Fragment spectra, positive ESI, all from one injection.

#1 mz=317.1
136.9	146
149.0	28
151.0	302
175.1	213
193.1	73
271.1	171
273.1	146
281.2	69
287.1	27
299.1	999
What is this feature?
Ion formula probably C18H21O5+. The call may need more than this one scan. RT 44.5 min. CE 35.

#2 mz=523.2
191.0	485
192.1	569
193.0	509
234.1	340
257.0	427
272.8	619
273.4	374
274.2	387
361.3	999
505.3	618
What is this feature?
Ion formula probably C24H36NaO11+. The call may need more than this one scan. RT 43.1 min. CE 35.

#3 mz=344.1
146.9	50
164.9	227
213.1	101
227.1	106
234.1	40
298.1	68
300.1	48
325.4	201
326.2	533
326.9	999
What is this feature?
Ion formula probably C15H22NO8+. The call may need more than this one scan. RT 42.3 min. CE 35.

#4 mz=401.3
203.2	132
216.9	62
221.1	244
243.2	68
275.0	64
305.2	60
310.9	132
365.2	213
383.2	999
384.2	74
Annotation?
Ion formula probably C21H37O7+. The call may need more than this one scan. RT 47.7 min. CE 35.

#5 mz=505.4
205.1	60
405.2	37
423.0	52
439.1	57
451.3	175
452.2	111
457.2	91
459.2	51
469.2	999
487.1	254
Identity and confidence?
Ion formula probably C30H49O6+. The call may need more than this one scan. RT 50.0 min. CE 35.

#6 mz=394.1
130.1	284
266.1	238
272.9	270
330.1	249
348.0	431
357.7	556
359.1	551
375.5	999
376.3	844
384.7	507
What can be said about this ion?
Ion formula probably C15H24NO11+. The call may need more than this one scan. RT 36.8 min. CE 35.

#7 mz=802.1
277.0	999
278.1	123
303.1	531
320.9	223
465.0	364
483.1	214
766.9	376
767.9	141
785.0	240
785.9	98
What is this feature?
Ion formula probably C34H28NO22+. The call may need more than this one scan. RT 33.5 min. CE 35.

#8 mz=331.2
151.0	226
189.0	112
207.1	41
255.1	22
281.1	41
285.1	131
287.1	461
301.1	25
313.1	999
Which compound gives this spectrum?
Ion formula probably C19H23O5+. The call may need more than this one scan. RT 45.8 min. CE 35.

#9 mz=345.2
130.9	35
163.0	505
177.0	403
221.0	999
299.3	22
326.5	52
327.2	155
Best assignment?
Ion formula probably C20H25O5+. The call may need more than this one scan. RT 45.8 min. CE 35.

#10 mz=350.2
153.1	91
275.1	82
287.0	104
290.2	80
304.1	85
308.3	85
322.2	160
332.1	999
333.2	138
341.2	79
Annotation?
Ion formula probably C16H32NO7+. The call may need more than this one scan. RT 41.8 min. CE 35.

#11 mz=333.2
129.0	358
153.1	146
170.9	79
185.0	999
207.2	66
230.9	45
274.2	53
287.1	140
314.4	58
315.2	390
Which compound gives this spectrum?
Ion formula probably C12H25N6O5+. The call may need more than this one scan. RT 46.4 min. CE 35.

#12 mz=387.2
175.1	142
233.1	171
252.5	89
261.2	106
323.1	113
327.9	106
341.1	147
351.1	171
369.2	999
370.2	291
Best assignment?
Ion formula probably C18H27O9+. The call may need more than this one scan. RT 43.6 min. CE 35.

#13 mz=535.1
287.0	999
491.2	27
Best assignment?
Ion formula probably C24H23O14+. The call may need more than this one scan. RT 37.2 min. CE 35.

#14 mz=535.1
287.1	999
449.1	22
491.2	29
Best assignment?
Ion formula probably C24H23O14+. The call may need more than this one scan. RT 37.6 min. CE 35.

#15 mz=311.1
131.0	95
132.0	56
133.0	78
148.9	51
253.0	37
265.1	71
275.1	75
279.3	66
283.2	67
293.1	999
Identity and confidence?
Ion formula probably C15H19O7+. The call may need more than this one scan. RT 47.9 min. CE 35.

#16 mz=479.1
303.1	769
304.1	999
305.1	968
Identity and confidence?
Ion formula probably C21H19O13+. The call may need more than this one scan. RT 44.4 min. CE 35.

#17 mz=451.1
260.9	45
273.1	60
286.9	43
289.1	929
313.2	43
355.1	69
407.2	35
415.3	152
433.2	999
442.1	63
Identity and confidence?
Ion formula probably C21H23O11+. The call may need more than this one scan. RT 38.6 min. CE 35.

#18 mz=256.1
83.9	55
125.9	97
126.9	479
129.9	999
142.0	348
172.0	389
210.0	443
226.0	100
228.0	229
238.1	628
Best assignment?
Ion formula probably C11H14NO6+. The call may need more than this one scan. RT 44.1 min. CE 35.

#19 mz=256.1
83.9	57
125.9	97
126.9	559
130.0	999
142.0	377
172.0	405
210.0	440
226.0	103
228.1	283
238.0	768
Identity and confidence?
Ion formula probably C11H14NO6+. The call may need more than this one scan. RT 42.7 min. CE 35.

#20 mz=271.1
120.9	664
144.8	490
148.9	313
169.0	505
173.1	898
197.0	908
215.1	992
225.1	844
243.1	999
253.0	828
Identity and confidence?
Ion formula probably C15H11O5+. The call may need more than this one scan. RT 36.1 min. CE 35.

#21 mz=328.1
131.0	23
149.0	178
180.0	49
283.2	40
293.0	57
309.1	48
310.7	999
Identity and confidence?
Ion formula probably C15H22NO7+. The call may need more than this one scan. RT 47.0 min. CE 35.

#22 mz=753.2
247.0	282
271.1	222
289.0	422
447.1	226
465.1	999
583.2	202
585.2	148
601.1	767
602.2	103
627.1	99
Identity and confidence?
Ion formula probably C36H33O18+. The call may need more than this one scan. RT 32.9 min. CE 35.

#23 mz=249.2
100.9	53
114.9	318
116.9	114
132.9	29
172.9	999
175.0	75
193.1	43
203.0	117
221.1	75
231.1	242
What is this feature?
Ion formula probably C13H29O4+. The call may need more than this one scan. RT 49.0 min. CE 35.

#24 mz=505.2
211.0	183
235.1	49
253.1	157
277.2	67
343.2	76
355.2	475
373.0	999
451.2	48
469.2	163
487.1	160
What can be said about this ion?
Ion formula probably C22H33O13+. The call may need more than this one scan. RT 46.2 min. CE 35.

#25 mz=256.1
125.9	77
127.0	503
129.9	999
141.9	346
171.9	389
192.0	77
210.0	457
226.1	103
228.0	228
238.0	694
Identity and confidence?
Ion formula probably C11H14NO6+. The call may need more than this one scan. RT 45.0 min. CE 35.

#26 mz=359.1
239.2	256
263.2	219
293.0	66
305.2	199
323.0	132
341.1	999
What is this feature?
Ion formula probably C16H23O9+. The call may need more than this one scan. RT 45.3 min. CE 35.

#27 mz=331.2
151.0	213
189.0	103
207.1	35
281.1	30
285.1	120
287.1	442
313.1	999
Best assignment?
Ion formula probably C19H23O5+. The call may need more than this one scan. RT 43.1 min. CE 35.

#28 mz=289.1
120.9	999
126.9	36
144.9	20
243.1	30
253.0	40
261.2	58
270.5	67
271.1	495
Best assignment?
Ion formula probably C15H13O6+. The call may need more than this one scan. RT 48.9 min. CE 35.

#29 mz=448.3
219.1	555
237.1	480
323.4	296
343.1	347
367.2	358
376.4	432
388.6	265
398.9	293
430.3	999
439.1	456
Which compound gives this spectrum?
Ion formula probably C21H38NO9+. The call may need more than this one scan. RT 49.6 min. CE 35.

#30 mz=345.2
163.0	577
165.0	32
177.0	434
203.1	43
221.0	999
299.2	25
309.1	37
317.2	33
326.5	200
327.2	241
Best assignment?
Ion formula probably C14H30ClO7+. The call may need more than this one scan. RT 48.0 min. CE 35.

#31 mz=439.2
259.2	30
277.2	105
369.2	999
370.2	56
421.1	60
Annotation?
Ion formula probably C21H36NaO8+. The call may need more than this one scan. RT 49.5 min. CE 35.

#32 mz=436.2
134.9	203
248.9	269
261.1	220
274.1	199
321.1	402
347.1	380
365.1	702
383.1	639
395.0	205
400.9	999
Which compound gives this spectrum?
Ion formula probably C18H31N5NaO6+. The call may need more than this one scan. RT 45.7 min. CE 35.

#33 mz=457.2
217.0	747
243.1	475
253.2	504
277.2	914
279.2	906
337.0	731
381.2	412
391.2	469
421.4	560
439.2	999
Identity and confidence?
Ion formula probably C21H33N2O9+. The call may need more than this one scan. RT 47.6 min. CE 35.

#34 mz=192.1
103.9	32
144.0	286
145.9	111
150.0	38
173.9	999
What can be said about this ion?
Ion formula probably C7H14NO3S+. The call may need more than this one scan. RT 37.2 min. CE 35.

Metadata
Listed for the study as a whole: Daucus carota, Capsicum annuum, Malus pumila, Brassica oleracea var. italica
MS platform: LTQ-FT (Thermo Fisher Scientific)
Run details: organism: Fragaria x ananassa; isolate: KDRI2022_SE62_KP015; tissue: fruit
Title: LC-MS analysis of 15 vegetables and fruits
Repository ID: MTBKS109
